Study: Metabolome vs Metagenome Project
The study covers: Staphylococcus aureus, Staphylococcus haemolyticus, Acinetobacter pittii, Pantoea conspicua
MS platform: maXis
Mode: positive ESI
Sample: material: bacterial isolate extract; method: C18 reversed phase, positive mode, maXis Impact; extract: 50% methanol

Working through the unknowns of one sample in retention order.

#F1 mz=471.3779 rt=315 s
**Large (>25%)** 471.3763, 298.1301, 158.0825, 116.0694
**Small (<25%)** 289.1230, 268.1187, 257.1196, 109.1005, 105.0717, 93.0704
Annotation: By mass alone: 109.1005 C8H13+, 93.0704 C7H9+. No formula scored well. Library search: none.

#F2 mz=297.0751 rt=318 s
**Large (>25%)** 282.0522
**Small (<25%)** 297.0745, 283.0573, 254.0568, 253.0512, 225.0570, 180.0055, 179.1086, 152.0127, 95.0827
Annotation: Ion formula C17H13O5+; adduct and structure open. Confidence 0.99.
Possible structures for C17H14O6 [M+H-H2O]+ (probability): 26% Ermanin, COc1ccc(-c2oc3cc(O)cc(O)c3c(=O)c2OC)cc1; 6% Jaranol, COc1cc(O)c2c(=O)c(OC)c(-c3ccc(O)cc3)oc2c1; 68% none of these
Peak formulas, by exact mass: 297.0745 C17H13O5+ precursor; 282.0522 C16H10O5+•

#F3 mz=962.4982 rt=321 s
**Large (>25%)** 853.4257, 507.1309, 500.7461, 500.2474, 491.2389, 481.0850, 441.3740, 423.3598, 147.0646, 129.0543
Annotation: Best ion formula, uncertain: C46H76NO20+. Confidence 0.61.
Peak formulas, by exact mass: 853.4257 C43H65O17+; 500.2474 C24H38NO10+; 491.2389 C37H31O+; 441.3740 C30H49O2+; 423.3598 C30H47O+; 147.0646 C6H11O4+; 129.0543 C6H9O3+

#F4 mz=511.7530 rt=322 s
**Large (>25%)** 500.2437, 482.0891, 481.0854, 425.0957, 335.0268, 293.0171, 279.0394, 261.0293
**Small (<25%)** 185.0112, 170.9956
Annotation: No formula scored well. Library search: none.

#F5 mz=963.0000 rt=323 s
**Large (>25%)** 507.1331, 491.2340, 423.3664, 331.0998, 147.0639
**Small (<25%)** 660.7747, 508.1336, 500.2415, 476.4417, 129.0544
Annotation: No formula scored well. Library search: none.

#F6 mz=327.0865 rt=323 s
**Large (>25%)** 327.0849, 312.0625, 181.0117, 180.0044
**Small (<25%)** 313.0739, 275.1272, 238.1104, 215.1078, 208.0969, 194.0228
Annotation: Best ion formula, uncertain: C18H15O6+.

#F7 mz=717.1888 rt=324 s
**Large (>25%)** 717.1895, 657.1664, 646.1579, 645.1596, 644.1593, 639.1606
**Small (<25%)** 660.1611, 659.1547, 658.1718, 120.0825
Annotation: Losses from the precursor: C2H4O2 to 657.1664. Candidate ion formulas, none certain: C29H32F3N4O14+ 0.14. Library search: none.

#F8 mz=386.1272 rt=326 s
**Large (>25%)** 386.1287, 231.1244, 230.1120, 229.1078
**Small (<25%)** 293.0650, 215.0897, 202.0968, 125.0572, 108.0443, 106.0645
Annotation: Ion C18H20N5O3S+, likely [M+H]+ of C18H19N5O3S; structure open. Confidence 0.79.
Peak formulas, by exact mass: 386.1287 C18H20N5O3S+ precursor; 293.0650 C15H9N4O3+ loss of C3H11NS; 231.1244 C12H15N4O+; 229.1078 C12H13N4O+; 215.0897 C14H15S+; 202.0968 C11H12N3O+; 125.0572 C5H7N3O+•; 108.0443 C6H6NO+; 106.0645 C7H8N+

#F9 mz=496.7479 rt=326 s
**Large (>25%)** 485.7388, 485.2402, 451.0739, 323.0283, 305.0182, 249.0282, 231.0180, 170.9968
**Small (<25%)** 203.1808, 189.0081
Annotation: No formula scored well. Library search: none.

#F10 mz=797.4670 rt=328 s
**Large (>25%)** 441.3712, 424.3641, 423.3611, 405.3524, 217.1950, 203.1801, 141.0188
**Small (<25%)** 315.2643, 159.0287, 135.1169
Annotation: By mass alone: 141.0188 C6H5O4+, 135.1169 C10H15+. No formula scored well. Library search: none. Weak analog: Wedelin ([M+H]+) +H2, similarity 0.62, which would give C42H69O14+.

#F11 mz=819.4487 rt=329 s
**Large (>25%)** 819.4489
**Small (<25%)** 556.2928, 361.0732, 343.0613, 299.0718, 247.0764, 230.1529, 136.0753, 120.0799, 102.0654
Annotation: By mass alone: 120.0799 C8H10N+, 102.0654 C3H8N3O+. Possible markers: 120.0799 (phenylalanine immonium). No formula scored well. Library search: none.

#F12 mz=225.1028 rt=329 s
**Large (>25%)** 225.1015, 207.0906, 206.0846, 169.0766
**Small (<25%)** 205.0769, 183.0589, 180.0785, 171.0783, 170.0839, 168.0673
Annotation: Best ion formula, uncertain: C14H13N2O+. Confidence 0.83.
Peak formulas, by exact mass: 225.1015 C14H13N2O+ precursor; 207.0906 C14H11N2+ loss of H2O; 206.0846 C14H10N2+•; 170.0839 C11H10N2+•; 169.0766 C11H9N2+ loss of C3H4O; 168.0673 C11H8N2+•

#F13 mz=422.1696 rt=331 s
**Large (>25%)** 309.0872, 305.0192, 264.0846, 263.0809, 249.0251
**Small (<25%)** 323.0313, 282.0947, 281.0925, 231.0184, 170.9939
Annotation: Best ion formula, uncertain: C23H24N3O5+. This scan alone may not settle the call.

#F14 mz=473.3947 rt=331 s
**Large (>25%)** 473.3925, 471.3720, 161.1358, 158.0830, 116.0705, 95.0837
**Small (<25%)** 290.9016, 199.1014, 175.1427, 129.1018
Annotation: By mass alone: 116.0705 C5H10NO2+. No formula scored well. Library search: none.

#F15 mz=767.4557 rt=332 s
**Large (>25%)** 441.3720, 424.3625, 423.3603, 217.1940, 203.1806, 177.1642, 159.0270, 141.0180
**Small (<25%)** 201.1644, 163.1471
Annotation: Likely Soyasaponin IV, CC1(C)CC(O)C2(C)CCC3(C)C(=CCC4C5(C)CCC(OC6OC(C(=O)O)C(O)C(O)C6OC6OCC(O)C(O)C6O)C(C)(CO)C5CCC43C)C2C1 or a close isomer (C41H66O13, [M+H]+). Confidence 0.82.
Possible structures for C41H66O13 [M+H]+ (probability): 30% Soyasaponin IV, CC1(C)CC(O)C2(C)CCC3(C)C(=CCC4C5(C)CCC(OC6OC(C(=O)O)C(O)C(O)C6OC6OCC(O)C(O)C6O)C(C)(CO)C5CCC43C)C2C1; 5% CC1(C)CC(O)C2(C)CCC3(C)C(=CCC4C5(C)CCC(OC6OC(C(=O)O)C(O)C(O)C6OC6OC(CO)C(O)C6O)C(C)(CO)C5CCC43C)C2C1; 65% none of these
Peak formulas, by exact mass: 441.3720 C30H49O2+; 423.3603 C30H47O+; 217.1940 C16H25+; 201.1644 C15H21+; 177.1642 C13H21+; 163.1471 C12H19+; 141.0180 C6H5O4+

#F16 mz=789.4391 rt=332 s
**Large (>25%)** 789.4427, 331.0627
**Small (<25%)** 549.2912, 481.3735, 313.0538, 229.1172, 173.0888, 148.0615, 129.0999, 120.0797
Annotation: No formula scored well. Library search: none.

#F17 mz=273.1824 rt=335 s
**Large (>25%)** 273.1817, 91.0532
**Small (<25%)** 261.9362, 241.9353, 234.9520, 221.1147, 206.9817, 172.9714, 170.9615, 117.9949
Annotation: Ion formula C16H26NaO2+; adduct and structure open. This ion alone may not settle the call. Some main peaks are unassigned, so the spectrum may be mixed.

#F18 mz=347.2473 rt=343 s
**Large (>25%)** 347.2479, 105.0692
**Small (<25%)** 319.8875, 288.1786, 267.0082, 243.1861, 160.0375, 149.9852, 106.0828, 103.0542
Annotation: By mass alone: 105.0692 C8H9+, 103.0542 C8H7+. Candidate ion formulas, none certain: C24H31N2+ 0.12. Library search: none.

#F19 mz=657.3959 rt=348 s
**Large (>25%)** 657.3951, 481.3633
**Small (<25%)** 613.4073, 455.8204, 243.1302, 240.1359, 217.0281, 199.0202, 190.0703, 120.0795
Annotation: Losses from the precursor: CO2 to 613.4073, C6H8O6 to 481.3633. No formula scored well. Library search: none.

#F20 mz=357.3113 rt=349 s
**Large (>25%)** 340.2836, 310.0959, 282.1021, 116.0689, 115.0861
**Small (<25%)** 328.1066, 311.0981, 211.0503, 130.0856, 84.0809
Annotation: Ion formula C20H41N2O3+; adduct and structure open. Some main peaks are unassigned, so the spectrum may be mixed.

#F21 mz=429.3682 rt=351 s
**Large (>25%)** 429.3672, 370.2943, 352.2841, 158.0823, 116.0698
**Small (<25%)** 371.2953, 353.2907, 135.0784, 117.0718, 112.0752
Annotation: Best ion formula, uncertain: C24H49N2O4+. Confidence 0.69.
Peak formulas, by exact mass: 429.3672 C24H49N2O4+ precursor; 370.2943 C21H40NO4+ loss of C3H9N; 352.2841 C21H38NO3+ loss of C3H11NO; 116.0698 C5H10NO2+; 112.0752 C6H10NO+

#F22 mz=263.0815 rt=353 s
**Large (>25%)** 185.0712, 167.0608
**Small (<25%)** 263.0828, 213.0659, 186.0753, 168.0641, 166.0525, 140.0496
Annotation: Tentatively furan-2-yl(9H-pyrido[3,4-b]indol-1-yl)methanone, O=C(c1ccco1)c1nccc2c1[nH]c1ccccc12 (C16H10N2O2, [M+H]+). Confidence 0.66.
Possible structures for C16H10N2O2 [M+H]+ (probability): 66% furan-2-yl(9H-pyrido[3,4-b]indol-1-yl)methanone, O=C(c1ccco1)c1nccc2c1[nH]c1ccccc12; 3% furan-2-yl(pyrrolo[1,2-a]quinoxalin-4-yl)methanone, O=C(c1ccco1)c1nc2ccccc2n2cccc12; 31% none of these
Peak formulas, by exact mass: 263.0828 C16H11N2O2+ precursor; 213.0659 C12H9N2O2+ loss of C4H2; 167.0608 C11H7N2+ loss of C5H4O2; 140.0496 C10H6N+

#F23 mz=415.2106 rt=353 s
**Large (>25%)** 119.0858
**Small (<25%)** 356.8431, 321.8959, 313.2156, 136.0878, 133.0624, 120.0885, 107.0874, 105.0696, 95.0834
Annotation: Ion C24H31O6+, likely [M+H]+ of C24H30O6; structure open. This scan alone may not settle the call. Confidence 0.76.
Peak formulas, by exact mass: 313.2156 C21H29O2+; 119.0858 C9H11+; 105.0696 C8H9+

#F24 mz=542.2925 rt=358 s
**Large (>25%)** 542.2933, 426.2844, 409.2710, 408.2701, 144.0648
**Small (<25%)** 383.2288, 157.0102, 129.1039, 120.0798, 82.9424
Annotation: Ion C25H45NNaO10+, likely [M+Na]+ of C25H45NO10; structure open. This ion alone may not settle the call. Confidence 0.78.
Peak formulas, by exact mass: 542.2933 C25H45NNaO10+ precursor; 408.2701 C21H39NNaO5+; 383.2288 C17H35O9+; 157.0102 C4H6NaO5+; 144.0648 C6H10NO3+; 120.0798 C8H10N+

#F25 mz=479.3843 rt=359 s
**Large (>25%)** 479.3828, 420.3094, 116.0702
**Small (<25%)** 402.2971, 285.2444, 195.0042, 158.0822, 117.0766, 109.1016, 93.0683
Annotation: Losses from the precursor: C3H9N to 420.3094. By mass alone: 116.0702 C5H10NO2+, 109.1016 C8H13+. Candidate ion formulas, none certain: C28H51N2O4+ 0.13. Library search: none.

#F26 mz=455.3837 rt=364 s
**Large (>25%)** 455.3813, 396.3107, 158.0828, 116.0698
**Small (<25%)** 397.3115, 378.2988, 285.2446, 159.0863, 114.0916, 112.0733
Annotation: Best ion formula, uncertain: C26H51N2O4+. This scan alone may not settle the call. Confidence 0.70.
Peak formulas, by exact mass: 455.3813 C26H51N2O4+ precursor; 396.3107 C23H42NO4+ loss of C3H9N; 378.2988 C23H40NO3+ loss of C3H11NO; 158.0828 C10H10N2+•; 116.0698 C5H10NO2+; 114.0916 C6H12NO+

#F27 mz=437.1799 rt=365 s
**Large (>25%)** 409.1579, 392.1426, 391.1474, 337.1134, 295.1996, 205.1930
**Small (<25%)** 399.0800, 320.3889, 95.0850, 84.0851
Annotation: By mass alone: 95.0850 C7H11+. No formula scored well. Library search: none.

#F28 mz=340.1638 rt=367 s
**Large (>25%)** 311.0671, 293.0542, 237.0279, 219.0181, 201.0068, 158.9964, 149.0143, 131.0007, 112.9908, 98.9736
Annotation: Likely calcium adduct ion: CaC12H30NO7+. Confidence 0.55.

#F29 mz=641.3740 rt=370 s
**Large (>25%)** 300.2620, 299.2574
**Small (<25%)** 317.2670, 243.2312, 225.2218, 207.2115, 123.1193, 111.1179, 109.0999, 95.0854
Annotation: Best ion formula, uncertain: C30H57O14+.
Peak formulas, by exact mass: 317.2670 C18H37O4+; 299.2574 C18H35O3+; 243.2312 C15H31O2+; 225.2218 C15H29O+; 207.2115 C15H27+; 95.0854 C7H11+

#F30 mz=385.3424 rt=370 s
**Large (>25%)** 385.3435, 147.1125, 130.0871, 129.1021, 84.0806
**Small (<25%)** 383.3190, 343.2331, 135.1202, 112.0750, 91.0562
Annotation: [M+H]+ of C22H44N2O3; a weak lead is Lys-C16:0, CCCCCCCCCCCCCCCC(=O)NC(CCCCN)C(=O)O or something close to it.
